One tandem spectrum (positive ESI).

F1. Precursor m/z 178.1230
strong (>30%): 119.0492 [C8H7O+] 178.1227 [C11H16NO+ (precursor)]
medium (5-30%): 58.0657 [C3H8N+] 76.0218 91.0543 [C7H7+] 116.0164 137.0461 154.9418 172.9526
weak (<5%): 55.9346 58.9953 59.0733 70.0655 72.9373 88.0219 120.0526 136.9313 144.0112 149.0119 155.9752 162.0225
Identity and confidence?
Likely formula C11H16NO ([M]+, ion C11H16NO+). tR 0.3 min.
Structure candidates for C11H16NO [M]+, most likely first: (2-formylphenyl)methyl-trimethylazanium, C[N+](C)(C)Cc1ccccc1C=O (0.31) | (3-formylphenyl)methyl-trimethylazanium, C[N+](C)(C)Cc1cccc(C=O)c1 (0.17) | trimethyl(phenacyl)azanium, C[N+](C)(C)CC(=O)c1ccccc1 (0.13) | (4-formylphenyl)methyl-trimethylazanium, C[N+](C)(C)Cc1ccc(C=O)cc1 (0.04) | something else (0.35)

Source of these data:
Source: Mus musculus
Acquired on: Q Exactive
Run details: method: C18 reverse phase, positive ESI, Q Exactive; extract: methanol-water (1:1); sex: female
Dataset: ABX 3D Mouse Plates 17-21
